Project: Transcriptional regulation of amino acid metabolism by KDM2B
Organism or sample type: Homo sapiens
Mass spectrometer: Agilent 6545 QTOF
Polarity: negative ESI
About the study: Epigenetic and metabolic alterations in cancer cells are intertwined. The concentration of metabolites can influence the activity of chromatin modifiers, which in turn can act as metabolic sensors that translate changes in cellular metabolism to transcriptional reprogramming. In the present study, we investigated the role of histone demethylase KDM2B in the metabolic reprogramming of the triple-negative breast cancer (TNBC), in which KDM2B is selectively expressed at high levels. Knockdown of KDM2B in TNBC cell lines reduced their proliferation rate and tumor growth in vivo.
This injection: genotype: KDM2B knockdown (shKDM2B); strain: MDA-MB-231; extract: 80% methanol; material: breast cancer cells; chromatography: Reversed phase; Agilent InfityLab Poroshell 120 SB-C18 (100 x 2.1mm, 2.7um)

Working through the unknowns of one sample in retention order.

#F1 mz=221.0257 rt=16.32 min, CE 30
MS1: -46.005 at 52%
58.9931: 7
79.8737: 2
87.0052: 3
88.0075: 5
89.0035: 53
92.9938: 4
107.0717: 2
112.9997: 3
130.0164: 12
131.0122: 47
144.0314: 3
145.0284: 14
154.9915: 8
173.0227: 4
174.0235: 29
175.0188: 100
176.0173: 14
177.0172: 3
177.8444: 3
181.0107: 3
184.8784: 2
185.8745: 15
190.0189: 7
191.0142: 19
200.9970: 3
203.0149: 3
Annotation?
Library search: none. No confident formula. Precursor loses CH2O to 191.0142, CH2O2 to 175.0188.

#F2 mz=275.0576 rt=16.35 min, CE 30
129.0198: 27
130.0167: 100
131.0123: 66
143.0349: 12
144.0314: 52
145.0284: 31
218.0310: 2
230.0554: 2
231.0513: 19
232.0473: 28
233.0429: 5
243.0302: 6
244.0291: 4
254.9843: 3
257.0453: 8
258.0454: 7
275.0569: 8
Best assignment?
Likely nickel adduct ion: NiC12H15N3O-. Confidence 0.51.

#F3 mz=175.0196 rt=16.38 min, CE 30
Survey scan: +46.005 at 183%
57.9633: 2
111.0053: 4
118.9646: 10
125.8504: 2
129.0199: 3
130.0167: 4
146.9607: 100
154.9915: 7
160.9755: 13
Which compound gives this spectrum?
Reads as inorganic or metal-containing ion. Confidence 0.80.

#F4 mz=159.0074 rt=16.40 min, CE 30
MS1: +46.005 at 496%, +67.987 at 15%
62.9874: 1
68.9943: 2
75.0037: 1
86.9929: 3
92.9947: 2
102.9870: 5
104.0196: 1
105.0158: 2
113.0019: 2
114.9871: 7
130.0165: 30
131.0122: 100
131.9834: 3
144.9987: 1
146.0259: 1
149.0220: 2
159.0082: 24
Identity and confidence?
Ion C9H3O3-, likely [M-H]- of C9H4O3; structure open. Confidence 0.84.

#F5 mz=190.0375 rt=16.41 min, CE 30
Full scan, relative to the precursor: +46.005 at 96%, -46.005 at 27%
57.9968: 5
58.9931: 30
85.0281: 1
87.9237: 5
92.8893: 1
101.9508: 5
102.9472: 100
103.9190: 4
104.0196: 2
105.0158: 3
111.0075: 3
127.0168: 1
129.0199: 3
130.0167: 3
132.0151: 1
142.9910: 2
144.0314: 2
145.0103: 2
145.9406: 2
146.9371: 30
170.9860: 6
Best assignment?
Reads as inorganic or metal-containing ion. Confidence 0.80.

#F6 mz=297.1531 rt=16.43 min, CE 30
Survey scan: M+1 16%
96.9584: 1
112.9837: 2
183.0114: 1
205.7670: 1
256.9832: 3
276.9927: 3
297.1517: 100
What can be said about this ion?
Best ion formula, uncertain: C16H25O3S-. A better scan would help confirm this.

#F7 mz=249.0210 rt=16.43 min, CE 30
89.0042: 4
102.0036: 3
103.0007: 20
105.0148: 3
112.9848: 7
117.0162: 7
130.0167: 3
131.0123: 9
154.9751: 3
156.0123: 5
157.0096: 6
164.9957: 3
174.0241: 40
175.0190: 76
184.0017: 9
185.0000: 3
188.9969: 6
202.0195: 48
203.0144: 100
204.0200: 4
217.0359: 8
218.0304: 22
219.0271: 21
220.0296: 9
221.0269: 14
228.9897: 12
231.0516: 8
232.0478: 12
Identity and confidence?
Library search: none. No confident formula. Precursor loses CH2O2 to 203.0144, C2H2O3 to 175.0190.

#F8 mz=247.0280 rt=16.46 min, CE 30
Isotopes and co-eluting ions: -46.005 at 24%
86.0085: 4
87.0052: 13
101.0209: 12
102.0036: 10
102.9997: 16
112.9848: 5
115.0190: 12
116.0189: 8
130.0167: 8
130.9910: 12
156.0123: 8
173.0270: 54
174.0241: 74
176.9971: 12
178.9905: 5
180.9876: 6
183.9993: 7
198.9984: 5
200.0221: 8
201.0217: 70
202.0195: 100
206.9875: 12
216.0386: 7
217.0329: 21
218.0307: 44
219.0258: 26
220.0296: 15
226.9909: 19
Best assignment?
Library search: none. No confident formula. Precursor loses CH2O2 to 201.0217, C2H2O3 to 173.0270.
